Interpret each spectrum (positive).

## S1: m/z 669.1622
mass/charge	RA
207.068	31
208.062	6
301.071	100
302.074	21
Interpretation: Tentative composition C29H33O18+. Confidence 0.68. RT 481 s.
Peak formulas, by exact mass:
  301.071 C16H13O6+

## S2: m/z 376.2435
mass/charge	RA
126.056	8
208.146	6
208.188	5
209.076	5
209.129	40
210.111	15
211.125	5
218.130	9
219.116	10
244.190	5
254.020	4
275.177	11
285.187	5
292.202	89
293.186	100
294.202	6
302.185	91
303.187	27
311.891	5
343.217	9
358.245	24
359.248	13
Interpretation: Tentative composition C22H34NO4+. A better scan would help confirm this. Confidence 0.67. RT 770 s.
Peak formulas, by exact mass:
  126.056 C6H8NO2+
  210.111 C11H16NO3+
  244.190 C13H26NO3+
  275.177 C21H23+
  285.187 C19H25O2+
  293.186 C21H25O+

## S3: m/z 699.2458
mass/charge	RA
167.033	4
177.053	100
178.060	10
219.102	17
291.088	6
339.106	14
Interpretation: Tentative composition C32H43O17+. A better scan would help confirm this. Confidence 0.65. RT 492 s.
Peak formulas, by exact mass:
  167.033 C8H7O4+
  177.053 C10H9O3+
  219.102 C13H15O3+
  291.088 C15H15O6+
  339.106 C16H19O8+

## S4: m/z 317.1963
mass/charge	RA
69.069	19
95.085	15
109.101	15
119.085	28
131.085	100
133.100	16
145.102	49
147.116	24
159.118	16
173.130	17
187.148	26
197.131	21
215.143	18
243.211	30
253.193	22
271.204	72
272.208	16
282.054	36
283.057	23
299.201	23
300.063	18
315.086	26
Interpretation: Tentative composition C16H29O6+. This ion alone may not settle the call. Confidence 0.53. RT 650 s.
Peak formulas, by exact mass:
  69.069 C5H9+
  95.085 C7H11+
  109.101 C8H13+
  119.085 C9H11+
  131.085 C10H11+
  133.100 C10H13+
  145.102 C11H13+
  147.116 C11H15+
  159.118 C12H15+
  187.148 C14H19+
  197.131 C15H17+
  215.143 C15H19O+

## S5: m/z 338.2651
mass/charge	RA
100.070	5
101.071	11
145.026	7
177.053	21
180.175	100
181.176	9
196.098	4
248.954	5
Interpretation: Tentative composition C20H36NO3+. A better scan would help confirm this. Confidence 0.75. RT 363 s.
Peak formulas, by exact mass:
  180.175 C12H22N+
  196.098 C10H14NO3+

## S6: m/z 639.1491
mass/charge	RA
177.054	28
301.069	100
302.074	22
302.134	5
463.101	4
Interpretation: C28H31O17+; most likely C28H30O17 as [M+H]+. No structure assigned. A better scan would help confirm this. Confidence 0.71. RT 505 s.
Ranked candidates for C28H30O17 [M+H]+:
  COc1cc(-c2cc(=O)c3c(O)cc(OC4OC(CO)C(O)C(O)C4OC4OC(C(=O)O)C(O)C(O)C4O)cc3o2)ccc1O 0.13
  not listed 0.87
Peak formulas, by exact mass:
  177.054 C10H9O3+
  301.069 C16H13O6+
  463.101 C25H19O9+

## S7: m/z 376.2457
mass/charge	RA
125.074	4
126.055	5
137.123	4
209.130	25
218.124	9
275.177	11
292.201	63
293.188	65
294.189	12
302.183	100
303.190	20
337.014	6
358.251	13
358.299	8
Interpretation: Tentative composition C22H34NO4+. A better scan would help confirm this. RT 774 s.

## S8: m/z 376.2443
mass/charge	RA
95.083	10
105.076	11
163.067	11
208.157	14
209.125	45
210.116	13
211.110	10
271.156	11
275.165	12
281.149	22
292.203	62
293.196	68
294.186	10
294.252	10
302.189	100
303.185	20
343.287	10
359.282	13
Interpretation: Tentative composition C22H34NO4+. A better scan would help confirm this. RT 768 s.

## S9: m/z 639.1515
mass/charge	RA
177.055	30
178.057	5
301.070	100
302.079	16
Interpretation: Tentatively COc1cc(-c2cc(=O)c3c(O)cc(OC4OC(CO)C(O)C(O)C4OC4OC(C(=O)O)C(O)C(O)C4O)cc3o2)ccc1O or a related isomer (C28H30O17, [M+H]+). Likely class: Flavonoids. Confidence 0.50. RT 506 s.
Ranked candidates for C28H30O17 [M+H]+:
  COc1cc(-c2cc(=O)c3c(O)cc(OC4OC(CO)C(O)C(O)C4OC4OC(C(=O)O)C(O)C(O)C4O)cc3o2)ccc1O 0.18
  not listed 0.82
Peak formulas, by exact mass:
  177.055 C10H9O3+
  301.070 C16H13O6+

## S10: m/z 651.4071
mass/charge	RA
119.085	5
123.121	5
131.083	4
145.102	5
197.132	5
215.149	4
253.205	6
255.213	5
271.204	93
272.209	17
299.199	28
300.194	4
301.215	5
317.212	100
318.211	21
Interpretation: Tentative composition C36H59O10+. This spectrum alone may not be enough to confirm it. Confidence 0.52. RT 652 s.
Peak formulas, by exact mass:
  119.085 C9H11+
  145.102 C11H13+
  197.132 C15H17+
  255.213 C19H27+
  271.204 C19H27O+
  299.199 C20H27O2+
  301.215 C20H29O2+
  317.212 C20H29O3+

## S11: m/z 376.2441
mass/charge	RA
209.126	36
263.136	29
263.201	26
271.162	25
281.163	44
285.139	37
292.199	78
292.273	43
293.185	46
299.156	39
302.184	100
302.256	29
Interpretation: Tentative composition C22H34NO4+. A better scan would help confirm this. RT 768 s.

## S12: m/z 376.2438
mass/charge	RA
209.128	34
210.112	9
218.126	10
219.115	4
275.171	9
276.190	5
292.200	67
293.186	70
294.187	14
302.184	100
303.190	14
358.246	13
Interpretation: Tentative composition C22H34NO4+. A better scan would help confirm this. Confidence 0.59. RT 773 s.
Peak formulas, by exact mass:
  210.112 C11H16NO3+
  293.186 C21H25O+

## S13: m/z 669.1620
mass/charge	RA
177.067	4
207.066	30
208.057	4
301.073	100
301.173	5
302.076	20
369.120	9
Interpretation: Tentative composition C29H33O18+. Confidence 0.68. RT 480 s.
Peak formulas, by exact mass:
  207.066 C11H11O4+
  301.073 C16H13O6+
  369.120 C17H21O9+

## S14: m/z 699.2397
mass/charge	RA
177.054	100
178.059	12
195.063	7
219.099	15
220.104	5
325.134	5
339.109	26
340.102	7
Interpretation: Tentative composition C32H43O17+. A better scan would help confirm this. Confidence 0.69. RT 491 s.
Peak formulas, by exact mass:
  177.054 C10H9O3+
  219.099 C13H15O3+
  339.109 C16H19O8+

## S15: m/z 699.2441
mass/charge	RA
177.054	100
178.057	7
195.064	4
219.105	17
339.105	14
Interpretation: Tentative composition C32H43O17+. Confidence 0.57. RT 492 s.
Peak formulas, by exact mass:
  177.054 C10H9O3+
  195.064 C10H11O4+

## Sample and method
Organism: Eremophila lachnocalyx
Instrument: micrOTOF-Q II
Study design: Leaf extracts of 291 species and subspecies of the plant tribe Myoporeae, mainly Eremophila, were profiled by untargeted LC-MS/MS to build a molecular network of chemical diversity. Samples are grouped by phylogenetic clade, leaf traits, pollination, distribution and traditional use. Pooled QC samples are included.
Phylogenetic clade: h
Setting: eremean
Material: leaf extract
Title: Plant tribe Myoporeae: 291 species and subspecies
